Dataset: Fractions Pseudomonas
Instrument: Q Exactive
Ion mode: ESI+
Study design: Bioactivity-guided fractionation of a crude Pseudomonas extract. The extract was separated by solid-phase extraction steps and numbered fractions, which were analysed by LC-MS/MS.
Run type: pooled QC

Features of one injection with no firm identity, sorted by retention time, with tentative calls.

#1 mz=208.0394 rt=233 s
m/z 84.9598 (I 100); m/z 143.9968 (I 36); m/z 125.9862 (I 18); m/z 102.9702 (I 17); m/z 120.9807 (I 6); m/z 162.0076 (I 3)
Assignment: Reads as calcium adduct ion (CaC7H10N3O2+).

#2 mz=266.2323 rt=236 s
m/z 173.1534 (I 100) [C10H21O2+ (loss of C3H11NO2)]; m/z 115.1116 (I 92) [C7H15O+ (loss of C6H17NO3)]; m/z 249.2058 (I 54) [C13H29O4+ (loss of NH3)]; m/z 117.0909 (I 39) [C6H13O2+ (loss of C7H19NO2)]; m/z 97.1010 (I 9) [C7H13+ (loss of C6H19NO4)]
Assignment: [M+NH4]+ of C13H28O4, probably Tri(propylene glycol) butyl ether, CCCCOCC(C)OCC(C)OCC(C)O. Likely class: Organooxygen compounds.
Candidates for C13H28O4 [M+NH4]+, with the chance of each: Tri(propylene glycol) butyl ether, CCCCOCC(C)OCC(C)OCC(C)O (71%); 3-[3-(3-butoxypropoxy)propoxy]propan-1-ol, CCCCOCCCOCCCOCCCO (8%); none of these (21%)

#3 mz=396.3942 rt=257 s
m/z 308.2942 (I 100) [C20H38NO+ (loss of C4H12N2)]; m/z 396.3949 (I 63) [precursor]; m/z 379.3688 (I 31) [C24H47N2O+ (loss of NH3)]; m/z 325.3214 (I 8) [C20H41N2O+ (loss of C4H9N)]
Assignment: C24H50N3O+; most likely C24H49N3O as [M+H]+. No structure assigned. Likely class: Carboximidic acids and derivatives.

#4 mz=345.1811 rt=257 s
m/z 268.0964 (I 100) [C16H14NO3+ (loss of C3H11NO)]; m/z 286.1068 (I 44) [C16H16NO4+ (loss of C3H9N)]; m/z 300.1225 (I 10) [C17H18NO4+ (loss of C2H7N)]; m/z 299.1110 (I 4)
Assignment: Ion formula probably C19H25N2O4+.
Candidates for C19H21NO4 [M+NH4]+, with the chance of each: CCCOC(=O)c1cccc(N2C(=O)C3C4CCC(C4)C3C2=O)c1 (12%); CC(C)OC(=O)c1cccc(N2C(=O)C3C4CCC(C4)C3C2=O)c1 (8%); CC(C)OC(=O)c1cc2cc3c4c(c2oc1=O)CCCN4CCC3 (4%); none of these (76%)

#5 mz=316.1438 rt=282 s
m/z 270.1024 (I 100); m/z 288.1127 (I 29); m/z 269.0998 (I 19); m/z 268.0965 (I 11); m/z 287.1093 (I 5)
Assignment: Tentative formulas, best first: C20H18N3O+ 0.36. Neutral losses: C2H4 to 288.1127, C2H6O to 270.1024.

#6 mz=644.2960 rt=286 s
m/z 268.0964 (I 100) [C16H14NO3+]; m/z 286.1068 (I 42) [C16H16NO4+]; m/z 314.1378 (I 26) [C18H20NO4+]
Assignment: Ion formula probably C36H42N3O8+. Another ion of the same compound would help confirm this.

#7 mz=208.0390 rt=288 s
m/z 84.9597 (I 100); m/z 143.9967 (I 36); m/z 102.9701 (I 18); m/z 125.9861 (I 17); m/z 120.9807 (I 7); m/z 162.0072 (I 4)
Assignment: Reads as calcium adduct ion (CaC7H10N3O2+).

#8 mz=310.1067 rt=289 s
m/z 310.1066 (I 100) [precursor]; m/z 238.0860 (I 37) [C15H12NO2+ (loss of C3H4O2)]; m/z 282.0756 (I 36) [C16H12NO4+ (loss of C2H4)]; m/z 210.0551 (I 4) [C13H8NO2+ (loss of C5H8O2)]; m/z 210.0911 (I 1)
Assignment: Ion formula probably C18H16NO4+.

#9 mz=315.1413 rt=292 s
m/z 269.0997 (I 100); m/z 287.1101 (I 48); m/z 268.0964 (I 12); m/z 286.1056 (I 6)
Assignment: Tentative formulas, best first: C19H23O2S+ 0.24; C13H24NaO7+ 0.18. Neutral losses: C2H4 to 287.1101, C2H6O to 269.0997.

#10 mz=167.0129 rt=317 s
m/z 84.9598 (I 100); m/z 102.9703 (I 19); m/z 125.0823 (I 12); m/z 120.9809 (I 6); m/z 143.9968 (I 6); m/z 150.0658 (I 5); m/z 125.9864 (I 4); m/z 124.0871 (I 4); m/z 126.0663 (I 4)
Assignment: Reads as inorganic or metal-containing ion.

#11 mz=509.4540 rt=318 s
m/z 509.4558 (I 100) [precursor]; m/z 95.0856 (I 50) [C7H11+]; m/z 81.0700 (I 35) [C6H9+]; m/z 109.1014 (I 33) [C8H13+]; m/z 97.1013 (I 28) [C7H13+]; m/z 83.0857 (I 25) [C6H11+]; m/z 123.1167 (I 19) [C9H15+]; m/z 85.1012 (I 15) [C6H13+]; m/z 111.1167 (I 11) [C8H15+]; m/z 137.1326 (I 5) [C10H17+]; m/z 494.5295 (I 4); m/z 202.2300 (I 3); m/z 352.8226 (I 3); m/z 252.0737 (I 3); m/z 254.2778 (I 3); m/z 125.1330 (I 3) [C9H17+]
Assignment: Ion formula probably C32H61O4+.

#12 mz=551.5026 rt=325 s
m/z 551.5028 (I 100) [precursor]; m/z 95.0854 (I 47) [C7H11+]; m/z 81.0701 (I 39) [C6H9+]; m/z 109.1010 (I 27) [C8H13+]; m/z 97.1012 (I 23) [C7H13+]; m/z 83.0856 (I 20) [C6H11+]; m/z 85.1013 (I 18) [C6H13+]; m/z 123.1168 (I 15) [C9H15+]; m/z 111.1171 (I 11) [C8H15+]; m/z 191.1888 (I 3); m/z 121.1014 (I 3) [C9H13+]
Assignment: Ion formula probably C35H67O4+. Likely class: Glycerolipids.

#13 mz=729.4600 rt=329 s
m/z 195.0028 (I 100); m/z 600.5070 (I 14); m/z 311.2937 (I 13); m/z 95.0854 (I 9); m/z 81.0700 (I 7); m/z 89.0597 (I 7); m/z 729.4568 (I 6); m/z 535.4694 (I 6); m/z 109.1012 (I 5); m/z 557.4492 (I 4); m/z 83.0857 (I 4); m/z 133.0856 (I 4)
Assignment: Low-mass fragments fit 109.1012 C8H13+, 95.0854 C7H11+, 89.0597 C4H9O2+, 81.0700 C6H9+.

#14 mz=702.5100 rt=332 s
m/z 573.4875 (I 100) [C37H65O4+ (loss of CH8NO4P)]; m/z 95.0855 (I 21) [C7H11+]; m/z 81.0700 (I 16) [C6H9+]; m/z 93.0699 (I 13) [C7H9+]; m/z 109.1012 (I 9) [C8H13+]; m/z 121.1011 (I 9) [C9H13+]; m/z 79.0544 (I 9) [C6H7+]; m/z 169.0259 (I 8) [C4H10O5P+]; m/z 85.1013 (I 7) [C6H13+]; m/z 107.0854 (I 7) [C8H11+]; m/z 83.0855 (I 7) [C6H11+]; m/z 135.1165 (I 7) [C10H15+]; m/z 123.1169 (I 5) [C9H15+]; m/z 91.0542 (I 5) [C7H7+]; m/z 97.1012 (I 5) [C7H13+]; m/z 119.0854 (I 4) [C9H11+]; m/z 133.1013 (I 4); m/z 313.2739 (I 4); m/z 261.2211 (I 4); m/z 105.0699 (I 3); m/z 239.2373 (I 3)
Assignment: Tentatively CCC=CCC=CCC=CCCCCCCCC(=O)OC(COC(=O)CCCCCCCCCCCCCCC)COP(=O)(O)OC or a related isomer (C38H69O8P, [M+NH4]+). Likely class: Glycerophospholipids.
Candidates for C38H69O8P [M+NH4]+, with the chance of each: CCC=CCC=CCC=CCCCCCCCC(=O)OC(COC(=O)CCCCCCCCCCCCCCC)COP(=O)(O)OC (62%); CCC=CCC=CCC=CCCCCCCCC(=O)OCC(COP(=O)(O)OC)OC(=O)CCCCCCCCCCCCCCC (in silico) (4%); none of these (34%)

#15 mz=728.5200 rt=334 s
m/z 599.5032 (I 100) [C39H67O4+ (loss of CH8NO4P)]; m/z 95.0857 (I 37) [C7H11+]; m/z 81.0699 (I 34) [C6H9+]; m/z 109.1011 (I 20) [C8H13+]; m/z 93.0700 (I 16) [C7H9+]; m/z 121.1010 (I 16) [C9H13+]; m/z 135.1167 (I 15) [C10H15+]; m/z 107.0856 (I 13) [C8H11+]; m/z 83.0857 (I 12) [C6H11+]; m/z 539.4921 (I 12); m/z 97.1012 (I 10) [C7H13+]; m/z 79.0545 (I 10) [C6H7+]; m/z 149.1328 (I 6) [C11H17+]; m/z 133.1011 (I 6) [C10H13+]; m/z 169.0256 (I 6) [C4H10O5P+]; m/z 123.1166 (I 5) [C9H15+]; m/z 163.1482 (I 5) [C12H19+]; m/z 119.0856 (I 4) [C9H11+]; m/z 184.0730 (I 4) [C5H15NO4P+]; m/z 311.2943 (I 4); m/z 91.0545 (I 3); m/z 555.7142 (I 3); m/z 175.1496 (I 3); m/z 91.9084 (I 3)
Assignment: [M+NH4]+ of C40H71O8P; probably CCCCCC=CCC=CCCCCCCCC(=O)OCC(COP(=O)(O)OC)OC(=O)CCCCCCCC=CCC=CCCCCC or a near isomer.
Candidates for C40H71O8P [M+NH4]+, with the chance of each: CCCCCC=CCC=CCCCCCCCC(=O)OCC(COP(=O)(O)OC)OC(=O)CCCCCCCC=CCC=CCCCCC (73%); CCC=CCC=CCC=CCCCCCCCCCC(=O)OC(COC(=O)CCCCCCCC=CCCCCCC)COP(=O)(O)OC (3%); none of these (24%)
